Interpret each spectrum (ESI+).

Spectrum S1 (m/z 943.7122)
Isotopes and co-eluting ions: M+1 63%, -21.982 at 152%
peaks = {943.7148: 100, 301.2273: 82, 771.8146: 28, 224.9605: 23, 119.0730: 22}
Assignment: Tentative composition C59H100KO6+. Another ion of the same compound would help confirm this. Retention time: 23.5 min. Collision energy 25.

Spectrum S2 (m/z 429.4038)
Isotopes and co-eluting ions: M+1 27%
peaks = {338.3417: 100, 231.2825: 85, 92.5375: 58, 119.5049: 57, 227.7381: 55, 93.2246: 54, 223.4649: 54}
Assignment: Tentative composition C25H53N2O3+. Much of the strong signal is not assigned to this ion. Retention time: 24.0 min. Collision energy 25.

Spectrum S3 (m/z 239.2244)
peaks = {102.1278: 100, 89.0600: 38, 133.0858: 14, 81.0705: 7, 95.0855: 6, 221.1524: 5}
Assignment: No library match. No confident formula. Small ions: 102.1278 C6H16N+. The spectrum may be mixed. Retention time: 23.6 min. Collision energy 25.

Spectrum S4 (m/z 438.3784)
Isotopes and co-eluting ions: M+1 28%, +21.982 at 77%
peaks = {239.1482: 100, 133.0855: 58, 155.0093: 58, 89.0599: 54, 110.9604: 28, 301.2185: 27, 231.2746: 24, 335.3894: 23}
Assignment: C23H52NO6+; most likely C23H48O6 as [M+NH4]+. No structure assigned. Class: Organooxygen compounds. A better scan would help confirm this. Retention time: 23.0 min. Collision energy 25.
Possible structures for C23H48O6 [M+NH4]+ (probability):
2-[2-[2-[2-(2-tridecoxyethoxy)ethoxy]ethoxy]ethoxy]ethanol, CCCCCCCCCCCCCOCCOCCOCCOCCOCCO: 12%
CCCCCCCCCCCC(C)OCCOCCOCCOCCOCCO (in silico): 4%
other: 84%
Peaks:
239.1482 C10H23O6+ (loss of C13H29N)

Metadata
Source: Mus musculus
Instrument: Thermo Q Exactive Plus Orbitrap
Sample: treatment: 24 h fasting, no NAC; genotype: wild type; material: liver; method: positive mode, reversed phase C18; chromatography: Reversed phase; ACQUITY UPLC CSH C18 (100 x 2.1mm,1.7um)
Study: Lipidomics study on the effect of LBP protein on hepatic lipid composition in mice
